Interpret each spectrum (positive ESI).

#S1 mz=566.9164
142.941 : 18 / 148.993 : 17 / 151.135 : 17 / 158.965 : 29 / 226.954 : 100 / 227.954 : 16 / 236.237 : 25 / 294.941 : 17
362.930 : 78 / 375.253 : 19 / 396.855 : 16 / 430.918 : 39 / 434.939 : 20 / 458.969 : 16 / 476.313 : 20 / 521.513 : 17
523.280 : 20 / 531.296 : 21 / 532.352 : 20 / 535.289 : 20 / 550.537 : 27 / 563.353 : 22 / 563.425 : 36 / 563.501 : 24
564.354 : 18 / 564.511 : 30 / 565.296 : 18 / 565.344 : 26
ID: Likely inorganic or metal-containing ion. This scan alone may not settle the call. RT = 11.0 min

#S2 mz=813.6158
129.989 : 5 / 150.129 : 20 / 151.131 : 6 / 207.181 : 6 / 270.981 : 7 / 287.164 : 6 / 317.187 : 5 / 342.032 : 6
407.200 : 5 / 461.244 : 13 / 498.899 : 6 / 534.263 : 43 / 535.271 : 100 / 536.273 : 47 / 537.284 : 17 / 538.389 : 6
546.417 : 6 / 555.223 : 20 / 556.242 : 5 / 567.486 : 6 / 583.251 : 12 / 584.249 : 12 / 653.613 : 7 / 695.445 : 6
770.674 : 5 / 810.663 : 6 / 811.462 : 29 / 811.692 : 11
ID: Tentative composition C45H86N2O8P+. This ion alone may not settle the call. Some main peaks are unassigned, so the spectrum may be mixed. RT = 12.4 min

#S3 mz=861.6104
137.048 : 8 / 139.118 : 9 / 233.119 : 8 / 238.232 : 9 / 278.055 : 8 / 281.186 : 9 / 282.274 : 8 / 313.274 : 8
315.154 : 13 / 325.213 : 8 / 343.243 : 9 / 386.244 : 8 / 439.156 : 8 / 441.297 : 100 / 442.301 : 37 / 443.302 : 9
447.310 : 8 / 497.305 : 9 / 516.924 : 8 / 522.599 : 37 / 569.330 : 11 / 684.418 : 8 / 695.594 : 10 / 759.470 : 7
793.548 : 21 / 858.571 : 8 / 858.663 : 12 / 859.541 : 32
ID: Tentative composition C52H84NaO8+. The selected precursor is its M+2 isotope peak. RT = 10.6 min

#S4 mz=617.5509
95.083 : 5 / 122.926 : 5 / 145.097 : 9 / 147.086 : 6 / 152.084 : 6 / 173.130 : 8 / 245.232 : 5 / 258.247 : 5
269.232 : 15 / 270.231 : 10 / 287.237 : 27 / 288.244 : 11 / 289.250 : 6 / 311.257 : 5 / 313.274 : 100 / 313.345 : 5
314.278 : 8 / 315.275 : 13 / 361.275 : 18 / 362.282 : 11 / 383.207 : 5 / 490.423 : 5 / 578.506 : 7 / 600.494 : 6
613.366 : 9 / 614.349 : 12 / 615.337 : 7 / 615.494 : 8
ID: Tentative composition C40H73O4+. RT = 12.5 min.
Annotated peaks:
- 287.237: C20H31O+
- 289.250: C20H33O+
- 311.257: C19H35O3+
- 313.274: C19H37O3+
- 313.345: C21H45O+
- 361.275: C23H37O3+

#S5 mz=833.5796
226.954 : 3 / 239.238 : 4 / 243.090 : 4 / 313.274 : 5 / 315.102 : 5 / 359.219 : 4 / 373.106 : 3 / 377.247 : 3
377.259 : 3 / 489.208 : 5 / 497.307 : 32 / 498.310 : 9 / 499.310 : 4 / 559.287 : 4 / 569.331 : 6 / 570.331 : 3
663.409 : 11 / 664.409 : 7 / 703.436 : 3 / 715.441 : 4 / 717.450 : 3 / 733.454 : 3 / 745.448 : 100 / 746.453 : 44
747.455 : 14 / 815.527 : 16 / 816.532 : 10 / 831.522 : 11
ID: Tentative composition C50H80NaO8+. The selected precursor is its M+2 isotope peak. RT = 10.5 min

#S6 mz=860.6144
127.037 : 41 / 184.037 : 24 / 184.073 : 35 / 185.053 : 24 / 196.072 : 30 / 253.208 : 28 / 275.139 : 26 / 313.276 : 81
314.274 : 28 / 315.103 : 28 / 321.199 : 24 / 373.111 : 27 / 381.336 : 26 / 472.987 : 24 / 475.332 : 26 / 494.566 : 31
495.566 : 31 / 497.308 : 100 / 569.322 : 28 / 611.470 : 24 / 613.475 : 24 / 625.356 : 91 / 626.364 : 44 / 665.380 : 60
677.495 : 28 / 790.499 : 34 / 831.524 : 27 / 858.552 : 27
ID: Tentative composition C50H87NO8P+. RT = 9.2 min.
Annotated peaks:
- 127.037: C6H7O3+
- 184.073: C5H15NO4P+
- 196.072: C6H15NO4P+
- 275.139: C13H24O4P+
- 313.276: C19H37O3+
- 381.336: C24H45O3+
- 475.332: C29H48O3P+
- 494.566: C34H72N+
- 569.322: C30H50O8P+

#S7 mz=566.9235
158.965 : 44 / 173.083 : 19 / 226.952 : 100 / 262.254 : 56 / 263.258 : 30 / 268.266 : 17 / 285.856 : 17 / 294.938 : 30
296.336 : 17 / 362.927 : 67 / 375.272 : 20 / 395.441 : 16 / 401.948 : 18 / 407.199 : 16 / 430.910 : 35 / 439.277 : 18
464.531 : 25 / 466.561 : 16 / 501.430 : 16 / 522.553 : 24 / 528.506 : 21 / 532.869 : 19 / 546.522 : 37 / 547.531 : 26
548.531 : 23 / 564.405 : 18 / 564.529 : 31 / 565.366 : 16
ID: Likely inorganic or metal-containing ion. This scan alone may not settle the call. RT = 11.9 min

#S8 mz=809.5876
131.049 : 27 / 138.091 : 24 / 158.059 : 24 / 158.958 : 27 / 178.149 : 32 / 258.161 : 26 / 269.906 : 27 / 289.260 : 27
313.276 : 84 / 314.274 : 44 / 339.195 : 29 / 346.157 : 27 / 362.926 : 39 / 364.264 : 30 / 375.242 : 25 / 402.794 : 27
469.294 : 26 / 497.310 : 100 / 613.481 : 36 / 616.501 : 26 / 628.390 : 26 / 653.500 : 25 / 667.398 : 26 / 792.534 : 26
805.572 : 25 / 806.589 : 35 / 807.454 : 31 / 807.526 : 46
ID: Tentative composition C50H81O8+. This ion alone may not settle the call. RT = 10.4 min

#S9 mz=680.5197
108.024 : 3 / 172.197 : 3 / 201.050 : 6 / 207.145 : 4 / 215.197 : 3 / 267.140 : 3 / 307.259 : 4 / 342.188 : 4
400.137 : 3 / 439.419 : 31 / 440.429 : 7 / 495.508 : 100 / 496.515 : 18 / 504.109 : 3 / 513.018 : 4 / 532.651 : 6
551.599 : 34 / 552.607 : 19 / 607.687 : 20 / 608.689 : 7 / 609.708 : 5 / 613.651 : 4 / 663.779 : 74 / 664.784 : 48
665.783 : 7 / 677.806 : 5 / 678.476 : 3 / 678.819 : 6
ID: Likely inorganic or metal-containing ion. RT = 12.4 min

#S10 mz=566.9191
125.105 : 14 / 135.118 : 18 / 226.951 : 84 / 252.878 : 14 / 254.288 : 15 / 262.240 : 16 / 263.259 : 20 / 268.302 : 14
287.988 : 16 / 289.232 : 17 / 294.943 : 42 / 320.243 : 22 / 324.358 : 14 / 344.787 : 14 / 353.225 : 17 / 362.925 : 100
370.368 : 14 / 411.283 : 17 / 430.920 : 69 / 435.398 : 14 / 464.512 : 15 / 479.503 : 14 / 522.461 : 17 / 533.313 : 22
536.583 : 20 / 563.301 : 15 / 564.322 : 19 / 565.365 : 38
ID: Likely inorganic or metal-containing ion. This scan alone may not settle the call. RT = 11.6 min

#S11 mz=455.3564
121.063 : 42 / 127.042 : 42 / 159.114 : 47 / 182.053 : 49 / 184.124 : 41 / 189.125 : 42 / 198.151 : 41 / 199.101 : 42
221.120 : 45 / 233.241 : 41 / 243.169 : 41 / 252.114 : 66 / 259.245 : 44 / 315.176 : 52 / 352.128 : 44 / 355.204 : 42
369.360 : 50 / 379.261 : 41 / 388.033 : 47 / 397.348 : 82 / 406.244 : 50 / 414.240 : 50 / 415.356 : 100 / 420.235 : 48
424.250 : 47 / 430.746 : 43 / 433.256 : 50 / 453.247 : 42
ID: Tentative composition C30H47O3+. This scan alone may not settle the call. RT = 8.7 min

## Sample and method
Sample origin: Cyanobacteria
Mass spectrometer: maXis
Preparation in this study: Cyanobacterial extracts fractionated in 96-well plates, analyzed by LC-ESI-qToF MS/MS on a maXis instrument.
Run details: method: LC-ESI-qToF MS/MS, maXis
Dataset: Cyanobacteria
Repository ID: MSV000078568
